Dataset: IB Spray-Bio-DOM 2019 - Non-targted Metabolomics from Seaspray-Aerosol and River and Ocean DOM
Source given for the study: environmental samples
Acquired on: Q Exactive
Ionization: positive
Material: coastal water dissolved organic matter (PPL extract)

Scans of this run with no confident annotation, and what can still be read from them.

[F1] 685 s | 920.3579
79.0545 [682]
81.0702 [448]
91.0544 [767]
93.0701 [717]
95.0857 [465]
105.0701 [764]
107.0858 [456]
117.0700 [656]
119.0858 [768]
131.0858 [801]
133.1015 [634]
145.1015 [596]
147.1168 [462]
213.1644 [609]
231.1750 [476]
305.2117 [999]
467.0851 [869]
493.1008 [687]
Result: By mass alone: 147.1168 C11H15+, 145.1015 C11H13+, 133.1015 C10H13+, 131.0858 C10H11+, 119.0858 C9H11+, 117.0700 C9H9+, 107.0858 C8H11+, 105.0701 C8H9+, 95.0857 C7H11+, 93.0701 C7H9+, 91.0544 C7H7+, 81.0702 C6H9+, 79.0545 C6H7+.

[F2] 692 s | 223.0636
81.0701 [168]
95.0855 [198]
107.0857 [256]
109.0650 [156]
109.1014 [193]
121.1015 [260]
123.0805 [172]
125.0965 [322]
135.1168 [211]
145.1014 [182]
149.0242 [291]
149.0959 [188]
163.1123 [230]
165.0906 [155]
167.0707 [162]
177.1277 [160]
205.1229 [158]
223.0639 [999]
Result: By mass alone: 125.0965 C8H13O+, 109.0650 C7H9O+, 107.0857 C8H11+, 95.0855 C7H11+, 81.0701 C6H9+.

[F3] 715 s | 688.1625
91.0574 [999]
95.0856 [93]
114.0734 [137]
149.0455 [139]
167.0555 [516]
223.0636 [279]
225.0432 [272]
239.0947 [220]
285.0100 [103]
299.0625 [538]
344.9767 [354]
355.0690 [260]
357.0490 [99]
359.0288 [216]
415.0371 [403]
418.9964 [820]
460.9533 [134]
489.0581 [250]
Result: Likely siloxane background ion.

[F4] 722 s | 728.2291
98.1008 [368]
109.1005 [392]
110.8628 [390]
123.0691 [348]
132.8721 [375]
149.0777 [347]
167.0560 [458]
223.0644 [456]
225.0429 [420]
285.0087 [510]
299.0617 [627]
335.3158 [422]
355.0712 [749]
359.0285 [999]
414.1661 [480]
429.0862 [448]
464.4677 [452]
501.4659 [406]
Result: Likely siloxane background ion. A better scan would help confirm this.

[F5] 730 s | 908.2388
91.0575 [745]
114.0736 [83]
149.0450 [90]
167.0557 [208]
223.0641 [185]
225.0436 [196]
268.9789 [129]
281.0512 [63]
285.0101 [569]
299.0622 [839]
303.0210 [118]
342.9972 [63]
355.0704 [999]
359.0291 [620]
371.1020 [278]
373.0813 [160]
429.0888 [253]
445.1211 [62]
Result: Likely siloxane background ion.

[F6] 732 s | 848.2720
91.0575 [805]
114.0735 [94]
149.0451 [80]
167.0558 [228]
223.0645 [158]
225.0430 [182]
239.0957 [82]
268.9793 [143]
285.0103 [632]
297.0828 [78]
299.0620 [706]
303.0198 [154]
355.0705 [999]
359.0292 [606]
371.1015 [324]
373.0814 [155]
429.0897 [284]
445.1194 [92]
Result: Likely siloxane background ion.

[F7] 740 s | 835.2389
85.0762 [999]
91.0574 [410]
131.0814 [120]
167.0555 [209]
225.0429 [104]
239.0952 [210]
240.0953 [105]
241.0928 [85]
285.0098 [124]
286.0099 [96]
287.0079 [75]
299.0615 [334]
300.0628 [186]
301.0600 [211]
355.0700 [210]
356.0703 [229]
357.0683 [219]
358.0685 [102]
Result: By mass alone: 131.0814 C5H11N2O2+, 85.0762 C4H9N2+.

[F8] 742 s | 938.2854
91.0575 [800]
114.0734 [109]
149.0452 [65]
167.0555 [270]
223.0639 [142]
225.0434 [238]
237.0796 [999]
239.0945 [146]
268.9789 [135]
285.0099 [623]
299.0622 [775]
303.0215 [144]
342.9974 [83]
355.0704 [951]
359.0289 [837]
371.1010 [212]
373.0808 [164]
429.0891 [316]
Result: Likely siloxane background ion.

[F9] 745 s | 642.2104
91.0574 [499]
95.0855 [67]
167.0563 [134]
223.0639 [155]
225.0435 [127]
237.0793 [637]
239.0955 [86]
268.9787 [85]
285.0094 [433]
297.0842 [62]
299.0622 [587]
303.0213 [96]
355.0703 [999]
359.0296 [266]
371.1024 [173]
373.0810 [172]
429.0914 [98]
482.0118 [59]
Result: Likely siloxane background ion.

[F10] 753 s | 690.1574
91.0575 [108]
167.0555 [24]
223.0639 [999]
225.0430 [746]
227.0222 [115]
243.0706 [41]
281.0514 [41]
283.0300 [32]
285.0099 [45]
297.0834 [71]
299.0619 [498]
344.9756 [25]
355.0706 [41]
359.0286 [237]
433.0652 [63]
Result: Likely siloxane background ion.

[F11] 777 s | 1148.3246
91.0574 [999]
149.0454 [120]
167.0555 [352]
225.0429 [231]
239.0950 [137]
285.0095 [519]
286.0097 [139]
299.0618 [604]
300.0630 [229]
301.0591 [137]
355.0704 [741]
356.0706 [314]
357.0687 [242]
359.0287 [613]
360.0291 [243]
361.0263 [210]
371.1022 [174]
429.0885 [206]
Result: Likely siloxane background ion.

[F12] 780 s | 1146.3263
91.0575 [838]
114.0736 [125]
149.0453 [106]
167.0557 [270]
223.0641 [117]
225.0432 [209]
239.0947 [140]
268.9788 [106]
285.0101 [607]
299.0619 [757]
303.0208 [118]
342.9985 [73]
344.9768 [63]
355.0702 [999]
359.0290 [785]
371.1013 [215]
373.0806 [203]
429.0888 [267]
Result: Likely siloxane background ion.

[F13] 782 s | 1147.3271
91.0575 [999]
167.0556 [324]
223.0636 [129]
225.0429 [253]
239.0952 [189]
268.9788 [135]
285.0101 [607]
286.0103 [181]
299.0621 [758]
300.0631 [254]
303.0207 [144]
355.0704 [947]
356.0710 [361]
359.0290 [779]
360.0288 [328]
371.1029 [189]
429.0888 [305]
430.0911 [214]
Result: Likely siloxane background ion.

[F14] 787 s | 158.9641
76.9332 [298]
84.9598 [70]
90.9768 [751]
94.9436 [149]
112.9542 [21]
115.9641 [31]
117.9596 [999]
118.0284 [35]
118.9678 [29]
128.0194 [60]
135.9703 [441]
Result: Likely inorganic or metal-containing ion.

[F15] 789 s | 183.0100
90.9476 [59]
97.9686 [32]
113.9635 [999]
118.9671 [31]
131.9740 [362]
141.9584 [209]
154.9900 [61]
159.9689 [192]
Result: Likely inorganic or metal-containing ion.

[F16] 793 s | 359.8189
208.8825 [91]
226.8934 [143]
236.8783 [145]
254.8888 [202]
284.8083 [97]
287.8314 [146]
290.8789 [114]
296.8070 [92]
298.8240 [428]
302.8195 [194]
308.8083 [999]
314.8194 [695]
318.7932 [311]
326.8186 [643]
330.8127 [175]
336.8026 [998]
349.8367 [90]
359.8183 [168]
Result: Likely inorganic or metal-containing ion.

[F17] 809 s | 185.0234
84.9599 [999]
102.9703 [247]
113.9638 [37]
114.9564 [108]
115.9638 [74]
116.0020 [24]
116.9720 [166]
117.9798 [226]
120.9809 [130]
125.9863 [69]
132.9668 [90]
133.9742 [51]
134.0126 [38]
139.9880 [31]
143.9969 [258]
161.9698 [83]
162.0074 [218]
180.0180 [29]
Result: Likely inorganic or metal-containing ion.

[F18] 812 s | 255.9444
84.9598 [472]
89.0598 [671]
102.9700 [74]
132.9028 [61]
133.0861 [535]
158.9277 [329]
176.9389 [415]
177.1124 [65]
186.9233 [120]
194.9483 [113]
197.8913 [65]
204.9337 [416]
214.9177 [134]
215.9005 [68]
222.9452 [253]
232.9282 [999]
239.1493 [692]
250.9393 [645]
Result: Likely inorganic or metal-containing ion.
